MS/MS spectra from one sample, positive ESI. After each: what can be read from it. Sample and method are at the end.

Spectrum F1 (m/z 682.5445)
89.0612	0.07
95.0849	0.05 [C7H11+]
97.1010	0.14 [C7H13+]
109.1031	0.07 [C8H13+]
111.1172	0.08 [C8H15+]
123.1159	0.12 [C9H15+]
133.0864	0.23
134.0908	0.10
177.1109	0.10
193.2041	0.05
239.1472	0.05 [C10H23O6+]
295.2991	0.05 [C20H39O+]
309.1885	0.05
327.2121	0.07
339.3272	0.05 [C22H43O2+]
371.2313	0.07
603.4405	0.07
665.5190	0.36 [C36H73O10+]
666.5362	0.13
667.5208	0.07
668.5138	0.07
682.5444	1.00 [C36H76NO10+ (precursor)]
Result: Best ion formula, uncertain: C36H76NO10+. Another ion of the same compound would help confirm this. Elutes at 8.0 min.

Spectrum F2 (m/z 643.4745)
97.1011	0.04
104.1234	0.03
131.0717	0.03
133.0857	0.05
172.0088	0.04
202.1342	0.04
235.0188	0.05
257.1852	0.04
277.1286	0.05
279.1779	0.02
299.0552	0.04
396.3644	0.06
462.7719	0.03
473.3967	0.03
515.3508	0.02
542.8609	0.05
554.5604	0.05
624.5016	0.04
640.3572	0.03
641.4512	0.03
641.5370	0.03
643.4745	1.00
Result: Best ion formula, uncertain: C36H67O9+. A better scan would help confirm this. Elutes at 8.1 min.

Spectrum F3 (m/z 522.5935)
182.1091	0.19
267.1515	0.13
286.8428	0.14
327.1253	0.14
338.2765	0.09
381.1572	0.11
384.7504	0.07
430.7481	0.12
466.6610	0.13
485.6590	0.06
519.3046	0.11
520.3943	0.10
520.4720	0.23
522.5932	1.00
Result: Best ion formula, uncertain: C36H76N+. A better scan would help confirm this. Elutes at 8.1 min.

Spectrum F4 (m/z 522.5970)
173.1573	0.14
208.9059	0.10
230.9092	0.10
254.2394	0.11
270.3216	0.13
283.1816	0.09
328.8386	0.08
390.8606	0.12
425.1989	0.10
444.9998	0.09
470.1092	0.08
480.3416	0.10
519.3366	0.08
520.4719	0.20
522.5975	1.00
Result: Best ion formula, uncertain: C36H76N+. A better scan would help confirm this. Elutes at 8.1 min.

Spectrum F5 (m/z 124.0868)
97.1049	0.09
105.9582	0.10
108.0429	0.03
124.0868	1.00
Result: Best ion formula, uncertain: C6H10N3+. Elutes at 8.5 min.

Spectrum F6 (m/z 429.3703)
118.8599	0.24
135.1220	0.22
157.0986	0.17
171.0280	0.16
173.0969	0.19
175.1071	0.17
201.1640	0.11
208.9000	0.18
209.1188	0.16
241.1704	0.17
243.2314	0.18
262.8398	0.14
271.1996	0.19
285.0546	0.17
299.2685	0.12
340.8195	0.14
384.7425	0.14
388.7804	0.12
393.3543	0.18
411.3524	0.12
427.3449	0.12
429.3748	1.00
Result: Best ion formula, uncertain: C29H49O2+. A better scan would help confirm this. Much of the strong signal is not assigned to this ion. Elutes at 8.6 min.

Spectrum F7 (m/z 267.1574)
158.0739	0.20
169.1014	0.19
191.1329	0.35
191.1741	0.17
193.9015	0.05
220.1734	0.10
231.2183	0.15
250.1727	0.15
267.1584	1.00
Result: The ion is C13H24NaO4+. A better scan would help confirm this. Elutes at 8.7 min.

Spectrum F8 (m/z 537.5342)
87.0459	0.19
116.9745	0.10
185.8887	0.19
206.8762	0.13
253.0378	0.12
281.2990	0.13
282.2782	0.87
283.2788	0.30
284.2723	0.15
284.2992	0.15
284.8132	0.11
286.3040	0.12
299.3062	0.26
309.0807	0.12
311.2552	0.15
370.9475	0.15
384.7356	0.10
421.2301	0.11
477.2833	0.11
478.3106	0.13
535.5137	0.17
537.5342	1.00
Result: Ion C34H69N2O2+, likely [M+H]+ of C34H68N2O2; structure open. Elutes at 8.8 min.

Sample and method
Source: Homo sapiens
Acquired on: maXis
Time: Week 9
Material: skin swab, chest
Clinical group: healthy
Method: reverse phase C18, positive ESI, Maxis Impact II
Dataset: Lululemon clothes study
Accession: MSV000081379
